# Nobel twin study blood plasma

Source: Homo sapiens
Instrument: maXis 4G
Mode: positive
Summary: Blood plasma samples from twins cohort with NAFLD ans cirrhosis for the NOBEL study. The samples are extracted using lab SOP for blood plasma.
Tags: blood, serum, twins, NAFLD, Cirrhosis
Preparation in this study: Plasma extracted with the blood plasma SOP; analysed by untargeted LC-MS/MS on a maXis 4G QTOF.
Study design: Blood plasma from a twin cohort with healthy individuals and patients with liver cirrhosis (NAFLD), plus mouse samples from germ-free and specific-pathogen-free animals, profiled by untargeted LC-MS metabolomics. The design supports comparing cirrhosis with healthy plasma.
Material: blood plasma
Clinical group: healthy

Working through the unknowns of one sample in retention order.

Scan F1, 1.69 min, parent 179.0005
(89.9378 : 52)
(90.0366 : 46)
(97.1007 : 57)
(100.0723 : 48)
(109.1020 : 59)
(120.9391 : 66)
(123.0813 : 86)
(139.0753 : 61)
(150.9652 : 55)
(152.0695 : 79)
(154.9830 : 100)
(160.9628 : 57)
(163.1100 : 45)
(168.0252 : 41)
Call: No formula scored well. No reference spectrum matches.

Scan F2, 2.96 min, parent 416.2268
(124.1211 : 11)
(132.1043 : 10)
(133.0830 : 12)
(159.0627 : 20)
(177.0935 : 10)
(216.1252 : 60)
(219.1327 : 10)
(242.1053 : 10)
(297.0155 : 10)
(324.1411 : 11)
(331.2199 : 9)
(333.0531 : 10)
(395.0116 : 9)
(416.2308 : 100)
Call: No formula scored well. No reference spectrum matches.

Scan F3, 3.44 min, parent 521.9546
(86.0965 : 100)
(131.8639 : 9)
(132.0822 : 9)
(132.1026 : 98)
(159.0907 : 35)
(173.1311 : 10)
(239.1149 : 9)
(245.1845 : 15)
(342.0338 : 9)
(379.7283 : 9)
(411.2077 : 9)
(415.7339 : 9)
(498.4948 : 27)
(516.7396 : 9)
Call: Fragments with one fitting formula: 132.1026 C6H14NO2+, 86.0965 C5H12N+. Often a marker: 86.0965 (leucine or isoleucine immonium); isomers are possible. No formula scored well. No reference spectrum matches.

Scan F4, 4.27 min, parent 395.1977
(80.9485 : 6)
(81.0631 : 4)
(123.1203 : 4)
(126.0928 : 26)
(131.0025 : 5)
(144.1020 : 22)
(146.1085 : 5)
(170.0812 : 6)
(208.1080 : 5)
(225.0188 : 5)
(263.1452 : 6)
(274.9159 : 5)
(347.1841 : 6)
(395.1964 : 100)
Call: Fragments with one fitting formula: 170.0812 C8H12NO3+, 144.1020 C7H14NO2+. No formula scored well. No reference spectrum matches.

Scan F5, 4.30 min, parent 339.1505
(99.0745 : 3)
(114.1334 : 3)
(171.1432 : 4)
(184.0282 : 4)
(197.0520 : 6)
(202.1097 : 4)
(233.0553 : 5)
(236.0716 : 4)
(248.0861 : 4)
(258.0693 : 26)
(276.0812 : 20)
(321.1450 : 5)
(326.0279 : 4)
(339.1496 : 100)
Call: Tentative composition C20H20FN2O2+.

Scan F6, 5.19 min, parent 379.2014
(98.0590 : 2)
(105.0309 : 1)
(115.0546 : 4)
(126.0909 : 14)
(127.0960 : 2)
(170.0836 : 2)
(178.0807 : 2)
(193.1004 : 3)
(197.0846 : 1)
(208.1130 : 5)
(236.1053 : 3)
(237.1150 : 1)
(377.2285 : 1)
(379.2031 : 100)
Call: C23H27N2O3+; most likely C23H26N2O3 as [M+H]+. No structure assigned. Class: Tetrahydroisoquinolines. Estimated probability 0.90.
Possible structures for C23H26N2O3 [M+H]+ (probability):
- O=C(OC1C[N+]2([O-])CCC1CC2)N1CCc2ccccc2C1c1ccccc1: 39%
- O=C(OC1CN2CCC1C(O)C2)N1CCc2ccccc2C1c1ccccc1 (in silico): 8%
- other: 53%
Peaks:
- m/z 379.2031 C23H27N2O3+ precursor
- m/z 208.1130 C15H14N+
- m/z 193.1004 C15H13+
- m/z 170.0836 C11H10N2+•
- m/z 126.0909 C7H12NO+
- m/z 115.0546 C9H7+

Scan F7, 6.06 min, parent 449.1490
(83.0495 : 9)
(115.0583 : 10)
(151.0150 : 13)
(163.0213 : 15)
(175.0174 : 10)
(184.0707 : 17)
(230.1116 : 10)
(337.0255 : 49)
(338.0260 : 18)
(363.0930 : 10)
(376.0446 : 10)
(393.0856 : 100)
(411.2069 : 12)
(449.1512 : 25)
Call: Precursor loses C4H8 to 393.0856. Fragments with one fitting formula: 83.0495 C5H7O+. Tentative formulas, best first: C20H25N4O6S+ (score 0.15, explains 64%). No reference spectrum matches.

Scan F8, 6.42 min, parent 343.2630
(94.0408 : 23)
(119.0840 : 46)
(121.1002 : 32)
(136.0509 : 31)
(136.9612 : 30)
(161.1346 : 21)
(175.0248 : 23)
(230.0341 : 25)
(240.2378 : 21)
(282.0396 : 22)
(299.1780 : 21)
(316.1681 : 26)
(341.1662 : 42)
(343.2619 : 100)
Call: Tentative composition C23H35O2+. This scan alone may not settle the call. Much of the strong signal is not assigned to this ion.

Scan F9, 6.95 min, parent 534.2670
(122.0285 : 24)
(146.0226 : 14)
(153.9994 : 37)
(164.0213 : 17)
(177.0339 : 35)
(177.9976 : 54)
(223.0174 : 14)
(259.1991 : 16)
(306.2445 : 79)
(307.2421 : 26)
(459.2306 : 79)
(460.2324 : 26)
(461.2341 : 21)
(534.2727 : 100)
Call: No formula scored well. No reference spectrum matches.

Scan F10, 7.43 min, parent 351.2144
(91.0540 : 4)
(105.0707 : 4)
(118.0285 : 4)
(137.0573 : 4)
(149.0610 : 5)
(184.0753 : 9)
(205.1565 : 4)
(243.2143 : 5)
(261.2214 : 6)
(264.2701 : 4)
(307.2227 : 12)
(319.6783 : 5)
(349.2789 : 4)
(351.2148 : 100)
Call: Precursor loses C6H10O4 to 205.1565. Fragments with one fitting formula: 105.0707 C8H9+, 91.0540 C7H7+. Often a marker: 91.0540 (benzyl or tropylium); isomers are possible. No formula scored well. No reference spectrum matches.

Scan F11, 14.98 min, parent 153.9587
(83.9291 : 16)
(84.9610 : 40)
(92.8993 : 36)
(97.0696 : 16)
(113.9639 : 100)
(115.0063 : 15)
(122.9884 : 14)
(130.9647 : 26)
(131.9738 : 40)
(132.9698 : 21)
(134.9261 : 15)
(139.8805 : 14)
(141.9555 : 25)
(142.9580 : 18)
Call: Reads as inorganic or metal-containing ion. Estimated probability 0.65.
